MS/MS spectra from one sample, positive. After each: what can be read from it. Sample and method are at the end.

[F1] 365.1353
365.1344 <1.000> [C20H22NaO5+ precursor] | 243.0980 <0.095> [C13H16NaO3+ (loss of C7H6O2)] | 109.1009 <0.078> [C8H13+] | 333.2039 <0.067> | 81.0695 <0.062> [C6H9+] |
95.0849 <0.060> [C7H11+] | 347.2556 <0.060> | 121.1007 <0.055> [C9H13+] | 123.1164 <0.055> [C9H15+] | 329.2468 <0.050> |
347.2931 <0.046> | 119.0846 <0.039> [C9H11+] | 179.1047 <0.039> [C9H16NaO2+ (loss of C11H6O3)] | 123.0800 <0.038> [C8H11O+]
Ion formula probably C20H22NaO5+. tR 576 s.

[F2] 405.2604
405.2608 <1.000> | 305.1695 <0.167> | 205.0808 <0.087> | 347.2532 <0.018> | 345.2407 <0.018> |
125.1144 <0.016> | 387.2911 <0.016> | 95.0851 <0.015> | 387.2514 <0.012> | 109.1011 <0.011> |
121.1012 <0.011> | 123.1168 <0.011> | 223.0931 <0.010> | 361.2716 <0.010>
Ion formula probably C22H38NaO5+. tR 574 s.

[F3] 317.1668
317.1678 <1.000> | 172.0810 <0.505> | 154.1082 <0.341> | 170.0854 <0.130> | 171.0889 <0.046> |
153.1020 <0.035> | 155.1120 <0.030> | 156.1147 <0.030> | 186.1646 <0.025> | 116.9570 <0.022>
By mass alone: 154.1082 C6H12N5+, 153.1020 C8H13N2O+. tR 558 s.

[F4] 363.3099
89.0593 <1.000> | 133.0856 <0.582> | 195.1223 <0.234> [C8H19O5+ (loss of C12H24)] | 71.0860 <0.200> [C5H11+] | 85.1008 <0.174> [C6H13+] |
107.0698 <0.133> [C4H11O3+] | 151.0963 <0.104> [C6H15O4+] | 330.9137 <0.090> | 209.1161 <0.083> | 345.2785 <0.077> |
177.1123 <0.076> | 109.1008 <0.069> [C8H13+] | 57.0707 <0.063> | 97.1009 <0.054> [C7H13+]
[M+H]+ of C20H42O5; a weak lead is 3,6,9,12-Tetraoxatetracosan-1-ol, CCCCCCCCCCCCOCCOCCOCCOCCO or something close to it. Likely class: Organooxygen compounds. tR 611 s.
Ranked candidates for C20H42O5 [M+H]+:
  3,6,9,12-Tetraoxatetracosan-1-ol, CCCCCCCCCCCCOCCOCCOCCOCCO, p=0.62
  other, p=0.38

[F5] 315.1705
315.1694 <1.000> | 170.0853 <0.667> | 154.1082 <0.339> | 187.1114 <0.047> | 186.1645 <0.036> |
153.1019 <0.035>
By mass alone: 154.1082 C6H12N5+, 153.1019 C8H13N2O+. tR 562 s.

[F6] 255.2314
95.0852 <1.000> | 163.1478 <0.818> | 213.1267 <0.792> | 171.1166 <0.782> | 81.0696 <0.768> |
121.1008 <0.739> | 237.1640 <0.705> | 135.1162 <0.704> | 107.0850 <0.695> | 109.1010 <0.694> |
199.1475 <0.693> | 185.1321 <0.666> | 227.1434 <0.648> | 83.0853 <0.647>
Composition C16H31O2+; not identified further. tR 551 s.

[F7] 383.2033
383.2038 <1.000> [C18H32NaO7+ precursor] | 327.1413 <0.151> [C14H24NaO7+ (loss of C4H8)] | 267.1203 <0.077> [C12H20NaO5+ (loss of C6H12O2)] | 281.1360 <0.041> [C13H22NaO5+ (loss of C5H10O2)] | 328.1448 <0.024> |
268.1238 <0.009> | 207.0627 <0.007> [C9H12NaO4+ (loss of C9H20O3)]
[M+Na]+ of C18H32O7, probably Tributyl citrate, CCCCOC(=O)CC(O)(CC(=O)OCCCC)C(=O)OCCCC. Likely class: Carboxylic acids and derivatives. tR 582 s.
Ranked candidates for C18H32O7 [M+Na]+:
  Tributyl citrate, CCCCOC(=O)CC(O)(CC(=O)OCCCC)C(=O)OCCCC, p=0.87
  tris(2-methylpropyl) 2-hydroxypropane-1,2,3-tricarboxylate, CC(C)COC(=O)CC(O)(CC(=O)OCC(C)C)C(=O)OCC(C)C, p=0.06
  other, p=0.07

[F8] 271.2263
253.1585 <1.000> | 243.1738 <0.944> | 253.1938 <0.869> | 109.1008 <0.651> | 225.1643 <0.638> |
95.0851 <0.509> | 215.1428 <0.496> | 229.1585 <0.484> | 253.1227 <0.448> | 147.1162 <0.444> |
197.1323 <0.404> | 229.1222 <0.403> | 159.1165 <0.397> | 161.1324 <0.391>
Ion formula probably C16H31O3+. A better scan would help confirm this. tR 562 s.

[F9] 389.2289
389.2268 <1.000> [C21H34NaO5+ precursor] | 371.2921 <0.059> | 371.2612 <0.058> | 109.1005 <0.050> [C8H13+] | 95.0853 <0.048> [C7H11+] |
135.1165 <0.038> [C10H15+] | 123.1163 <0.034> [C9H15+] | 149.1316 <0.033> [C11H17+] | 81.0697 <0.031> [C6H9+] | 121.1008 <0.030> [C9H13+] |
264.1502 <0.030> | 161.1316 <0.028> [C12H17+] | 107.0850 <0.026> [C8H11+] | 147.1155 <0.025> [C11H15+]
Likely formula C21H34O5 ([M+Na]+, ion C21H34NaO5+). A better scan would help confirm this. tR 586 s.

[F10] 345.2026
345.2018 <1.000> [C19H30NaO4+ precursor] | 327.2304 <0.070> | 327.1938 <0.058> | 109.1009 <0.029> [C8H13+] | 203.1066 <0.028> [C13H15O2+ (loss of C6H15NaO2)] |
301.2140 <0.023> [C18H30NaO2+ (loss of CO2)] | 149.0952 <0.022> [C10H13O+ (loss of C9H17NaO3)] | 135.1164 <0.021> [C10H15+] | 299.1991 <0.021> | 81.0696 <0.020> [C6H9+] |
121.1004 <0.019> [C9H13+] | 327.2662 <0.019> | 125.0952 <0.019> [C8H13O+] | 285.1820 <0.018> [C17H26NaO2+ (loss of C2H4O2)]
Likely formula C19H30O4 ([M+Na]+, ion C19H30NaO4+). tR 550 s.

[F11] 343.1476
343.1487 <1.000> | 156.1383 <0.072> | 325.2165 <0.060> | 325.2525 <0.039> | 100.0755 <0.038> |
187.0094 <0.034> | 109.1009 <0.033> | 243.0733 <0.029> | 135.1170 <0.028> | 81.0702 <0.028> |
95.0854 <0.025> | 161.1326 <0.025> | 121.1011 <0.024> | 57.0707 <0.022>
By mass alone: 161.1326 C12H17+, 156.1383 C9H18NO+, 135.1170 C10H15+, 121.1011 C9H13+, 109.1009 C8H13+, 100.0755 C5H10NO+, 95.0854 C7H11+, 81.0702 C6H9+. tR 586 s.

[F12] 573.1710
132.0440 <1.000> [C8H6NO+] | 106.0648 <0.852> [C7H8N+] | 162.0522 <0.569> [C7H7F3N+] | 412.1250 <0.374> [C22H17F3N3O2+ (loss of C7H6F3N)] | 293.0891 <0.297> [C15H12F3N2O+] |
384.2442 <0.119> | 109.1005 <0.094> [C8H13+] | 513.1472 <0.075> | 326.1270 <0.072> | 165.0887 <0.061> [C8H12F3+] |
307.1842 <0.050> | 346.1315 <0.049> [C16H17F5N3+] | 81.0691 <0.049> [C6H9+] | 113.0585 <0.044> [C6H9O2+]
[M+H]+ of C29H22F6N4O2; best candidate, uncertain: O=C(Nc1ccc(Cc2ccc(NC(=O)Nc3ccccc3C(F)(F)F)cc2)cc1)Nc1ccccc1C(F)(F)F. Likely class: Benzene and substituted derivatives. tR 582 s.
Ranked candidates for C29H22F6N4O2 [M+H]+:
  O=C(Nc1ccc(Cc2ccc(NC(=O)Nc3ccccc3C(F)(F)F)cc2)cc1)Nc1ccccc1C(F)(F)F, p=0.55
  O=C(Nc1ccc(Cc2ccc(NC(=O)Nc3cccc(C(F)(F)F)c3)cc2)cc1)Nc1cccc(C(F)(F)F)c1, p=0.11
  other, p=0.34

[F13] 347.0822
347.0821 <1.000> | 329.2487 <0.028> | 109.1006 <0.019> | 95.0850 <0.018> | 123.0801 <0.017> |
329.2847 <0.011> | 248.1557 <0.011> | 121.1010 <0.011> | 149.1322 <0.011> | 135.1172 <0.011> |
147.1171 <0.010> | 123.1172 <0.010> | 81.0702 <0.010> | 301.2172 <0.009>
By mass alone: 123.0801 C8H11O+, 121.1010 C9H13+, 109.1006 C8H13+, 95.0850 C7H11+, 81.0702 C6H9+. tR 595 s.

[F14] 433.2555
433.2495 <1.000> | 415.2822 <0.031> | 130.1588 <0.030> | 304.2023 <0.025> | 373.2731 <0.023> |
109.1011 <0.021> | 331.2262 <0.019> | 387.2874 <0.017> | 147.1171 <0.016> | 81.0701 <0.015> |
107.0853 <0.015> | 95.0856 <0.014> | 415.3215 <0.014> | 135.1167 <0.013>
By mass alone: 135.1167 C10H15+, 130.1588 C8H20N+, 109.1011 C8H13+, 107.0853 C8H11+, 95.0856 C7H11+, 81.0701 C6H9+. tR 593 s.

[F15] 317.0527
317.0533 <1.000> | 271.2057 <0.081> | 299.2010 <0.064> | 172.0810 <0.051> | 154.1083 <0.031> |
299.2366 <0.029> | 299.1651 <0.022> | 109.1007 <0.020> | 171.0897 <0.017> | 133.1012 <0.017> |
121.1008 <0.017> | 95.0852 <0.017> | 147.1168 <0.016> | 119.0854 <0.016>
By mass alone: 109.1007 C8H13+, 95.0852 C7H11+. tR 564 s.

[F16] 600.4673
133.0856 <1.000> [C6H13O3+] | 89.0593 <0.840> [C4H9O2+] | 177.1120 <0.202> [C8H17O4+] | 107.0698 <0.081> [C4H11O3+] | 87.0436 <0.043> [C4H7O2+] |
121.1002 <0.043> [C9H13+]
Likely Polidocanol, CCCCCCCCCCCCOCCOCCOCCOCCOCCOCCOCCOCCOCCO or a close isomer (C30H62O10, [M+NH4]+). Likely class: Organooxygen compounds. tR 602 s.
Ranked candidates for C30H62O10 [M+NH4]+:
  Polidocanol, CCCCCCCCCCCCOCCOCCOCCOCCOCCOCCOCCOCCOCCO, p=0.83
  other, p=0.17

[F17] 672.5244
59.0495 <1.000> [C3H7O+] | 173.1533 <0.695> [C10H21O2+] | 115.1113 <0.464> [C7H15O+] | 117.0906 <0.383> [C6H13O2+] | 59.0465 <0.132> |
57.0704 <0.081> [C4H9+] | 101.0956 <0.078> [C6H13O+] | 175.1320 <0.056> [C9H19O3+]
Likely formula C34H70O11 ([M+NH4]+, ion C34H74NO11+). Likely class: Organooxygen compounds. tR 616 s.
Ranked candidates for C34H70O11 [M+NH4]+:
  CCCCOC(C)COC(C)COC(C)COC(C)COC(C)COC(C)COC(C)COC(C)COC(C)COC(C)CO, p=0.23
  CCCCOCC(C)OCC(C)OCC(C)OCC(C)OCC(C)OCC(C)OCC(C)OCC(C)OCC(C)OCC(C)O (in silico), p=0.15
  other, p=0.62

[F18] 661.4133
661.4129 <1.000> [C33H58N4NaO8+ precursor] | 589.3547 <0.331> [C29H50N4NaO7+ (loss of C4H8O)] | 548.3295 <0.109> | 349.2104 <0.059> [C19H29N2O4+] | 476.2722 <0.049> [C23H39N3NaO6+ (loss of C10H19NO2)]
Ion formula probably C33H58N4NaO8+. A better scan would help confirm this. tR 617 s.
Ranked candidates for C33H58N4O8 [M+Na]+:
  CC(C)CC1NC(=O)C(C(C)C)NC(=O)CC(C)COC(=O)C(CC(C)C)N(C)C(=O)C(C(C)C)NC(=O)C(C(C)C)OC1=O, p=0.30
  Sporidesmolide-I, CC(C)CC1N=C(O)C(C(C)C)N=C(O)C(C(C)C)OC(=O)C(CC(C)C)N(C)C(=O)C(C(C)C)N=C(O)C(C(C)C)OC1=O, p=0.08
  other, p=0.62

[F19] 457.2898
425.2633 <1.000> [C22H37N2O6+ (loss of CH4O)] | 242.1380 <0.192> [C12H20NO4+] | 457.2915 <0.183> [C23H41N2O7+ precursor] | 355.2217 <0.172> [C18H31N2O5+ (loss of C5H10O2)] | 426.2665 <0.143> |
239.1384 <0.102> [C12H19N2O3+] | 271.1644 <0.058> [C13H23N2O4+ (loss of C10H18O3)] | 325.2112 <0.041> [C17H29N2O4+ (loss of C6H12O3)]
Ion formula probably C23H41N2O7+. tR 569 s.

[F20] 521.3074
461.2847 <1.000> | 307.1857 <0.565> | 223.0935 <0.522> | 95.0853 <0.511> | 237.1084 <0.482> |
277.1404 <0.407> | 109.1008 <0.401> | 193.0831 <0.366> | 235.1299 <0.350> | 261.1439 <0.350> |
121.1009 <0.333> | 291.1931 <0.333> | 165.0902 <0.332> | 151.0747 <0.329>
By mass alone: 121.1009 C9H13+, 109.1008 C8H13+, 95.0853 C7H11+. tR 578 s.

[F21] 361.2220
129.0179 <1.000> [C5H5O4+] | 185.0804 <0.592> [C9H13O4+ (loss of C9H20O3)] | 268.2989 <0.295> | 343.2242 <0.217> | 343.2616 <0.213> |
91.0538 <0.204> [C7H7+] | 95.0850 <0.185> [C7H11+] | 109.1008 <0.181> [C8H13+] | 269.3036 <0.145> | 149.1316 <0.131> [C11H17+] |
135.1164 <0.129> [C10H15+] | 157.0127 <0.116> [C6H5O5+] | 123.1163 <0.109> [C9H15+] | 301.2134 <0.101>
Likely Tributyl citrate, CCCCOC(=O)CC(O)(CC(=O)OCCCC)C(=O)OCCCC or a close isomer (C18H32O7, [M+H]+). Likely class: Carboxylic acids and derivatives. tR 583 s.
Ranked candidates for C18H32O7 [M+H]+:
  Tributyl citrate, CCCCOC(=O)CC(O)(CC(=O)OCCCC)C(=O)OCCCC, p=0.43
  tris(2-methylpropyl) 2-hydroxypropane-1,2,3-tricarboxylate, CC(C)COC(=O)CC(O)(CC(=O)OCC(C)C)C(=O)OCC(C)C, p=0.11
  5-hexoxy-3-hexoxycarbonyl-3-hydroxy-5-oxopentanoic acid, CCCCCCOC(=O)CC(O)(CC(=O)O)C(=O)OCCCCCC, p=0.07
  CCCCCCOC(=O)CC(O)(CC(=O)OCCCCCC)C(=O)O, p=0.06
  tributyl 1-hydroxypropane-1,2,3-tricarboxylate, CCCCOC(=O)CC(C(=O)OCCCC)C(O)C(=O)OCCCC, p=0.05
  other, p=0.28

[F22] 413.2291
156.9895 <1.000> | 213.0522 <0.464> [C11H10NaO3+] | 109.1011 <0.345> [C8H13+] | 83.0853 <0.321> [C6H11+] | 395.2924 <0.320> |
95.0855 <0.316> [C7H11+] | 81.0694 <0.311> [C6H9+] | 125.0957 <0.272> [C8H13O+] | 123.1168 <0.223> [C9H15+] | 121.1008 <0.214> [C9H13+] |
119.0853 <0.211> [C9H11+] | 133.1004 <0.206> [C10H13+] | 135.1167 <0.204> [C10H15+] | 159.1168 <0.199> [C12H15+]
Ion formula probably C23H34NaO5+. tR 572 s.

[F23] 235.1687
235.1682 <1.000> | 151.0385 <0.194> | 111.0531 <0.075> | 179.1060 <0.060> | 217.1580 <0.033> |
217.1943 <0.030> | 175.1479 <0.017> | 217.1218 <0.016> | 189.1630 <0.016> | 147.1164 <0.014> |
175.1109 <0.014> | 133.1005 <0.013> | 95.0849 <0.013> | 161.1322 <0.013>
Likely formula C15H22O2 ([M+H]+, ion C15H23O2+). tR 563 s.

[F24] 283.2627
213.1271 <1.000> | 95.0852 <0.770> [C7H11+ (loss of C11H24O2)] | 135.1165 <0.693> [C10H15+ (loss of C8H20O2)] | 121.1010 <0.644> [C9H13+ (loss of C9H22O2)] | 109.1011 <0.634> [C8H13+ (loss of C10H22O2)] |
83.0852 <0.591> [C6H11+] | 265.1605 <0.590> | 123.1165 <0.506> [C9H15+ (loss of C9H20O2)] | 149.1328 <0.499> [C11H17+ (loss of C7H18O2)] | 97.1005 <0.481> [C7H13+ (loss of C11H22O2)] |
163.1473 <0.410> | 265.2163 <0.410> | 81.0694 <0.408> [C6H9+] | 107.0852 <0.397> [C8H11+ (loss of C10H24O2)]
Likely formula C18H34O2 ([M+H]+, ion C18H35O2+). tR 588 s.

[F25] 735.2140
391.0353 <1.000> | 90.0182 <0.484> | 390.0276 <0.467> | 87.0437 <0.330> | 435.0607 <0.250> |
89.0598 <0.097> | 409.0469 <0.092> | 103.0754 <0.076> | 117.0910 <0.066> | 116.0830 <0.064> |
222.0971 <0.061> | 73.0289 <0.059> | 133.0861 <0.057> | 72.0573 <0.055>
By mass alone: 133.0861 C6H13O3+, 117.0910 C6H13O2+, 103.0754 C5H11O2+, 89.0598 C4H9O2+, 87.0437 C4H7O2+. tR 586 s.

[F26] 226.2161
226.2161 <1.000> [C14H28NO+ precursor] | 144.1381 <0.405> [C8H18NO+ (loss of C6H10)] | 180.1747 <0.017> [C12H22N+ (loss of C2H6O)]
Likely formula C14H27NO ([M+H]+, ion C14H28NO+). A better scan would help confirm this. tR 545 s.

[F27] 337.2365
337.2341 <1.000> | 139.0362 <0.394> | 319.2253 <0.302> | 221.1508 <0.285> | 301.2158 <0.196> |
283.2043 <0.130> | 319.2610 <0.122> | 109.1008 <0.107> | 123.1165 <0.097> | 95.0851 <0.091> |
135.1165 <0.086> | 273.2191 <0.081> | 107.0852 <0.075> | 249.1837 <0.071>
Mass differences fit H2O to 319.2253, 2 H2O to 301.2158, 3 H2O to 283.2043. By mass alone: 135.1165 C10H15+, 123.1165 C9H15+, 109.1008 C8H13+, 107.0852 C8H11+, 95.0851 C7H11+. tR 564 s.

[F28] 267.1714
98.9838 <1.000> [H4O4P+ (loss of C12H24)] | 267.1724 <0.709> [C12H28O4P+ precursor] | 249.1843 <0.544> | 95.0851 <0.236> [C7H11+ (loss of C5H17O4P)] | 109.1008 <0.208> [C8H13+ (loss of C4H15O4P)] |
121.1006 <0.144> [C9H13+ (loss of C3H15O4P)] | 249.1447 <0.137> | 81.0694 <0.136> [C6H9+ (loss of C6H19O4P)] | 133.1005 <0.135> [C10H13+ (loss of C2H15O4P)] | 123.1166 <0.129> [C9H15+ (loss of C3H13O4P)] |
211.1318 <0.129> | 147.1166 <0.125> [C11H15+ (loss of CH13O4P)] | 135.1164 <0.124> [C10H15+ (loss of C2H13O4P)] | 221.1893 <0.120>
Ion formula probably C12H28O4P+. tR 559 s.

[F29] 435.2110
335.1219 <1.000> [C12H25NaO7P+ (loss of C6H12O)] | 235.0345 <0.393> [C6H13NaO6P+] | 321.1995 <0.335> | 146.9816 <0.321> [C2H5NaO4P+] | 375.2489 <0.303> |
417.2980 <0.303> | 109.1008 <0.263> [C8H13+] | 347.2176 <0.241> | 347.2544 <0.230> | 123.1158 <0.214> [C9H15+] |
263.1612 <0.207> | 305.2056 <0.201> | 389.2638 <0.197> | 331.2610 <0.197>
[M+Na]+ of C18H37O8P; best candidate, uncertain: bis(2-butoxyethyl) 2-(4-oxobutoxy)ethyl phosphate, CCCCOCCOP(=O)(OCCOCCCC)OCCOCCCC=O. A better scan would help confirm this. tR 573 s.
Ranked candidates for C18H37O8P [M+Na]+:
  bis(2-butoxyethyl) 2-(4-oxobutoxy)ethyl phosphate, CCCCOCCOP(=O)(OCCOCCCC)OCCOCCCC=O, p=0.61
  other, p=0.39

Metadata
Source given for the study: environmental samples
Instrument: LTQ Orbitrap Elite
Material: sea spray aerosol on filter
Data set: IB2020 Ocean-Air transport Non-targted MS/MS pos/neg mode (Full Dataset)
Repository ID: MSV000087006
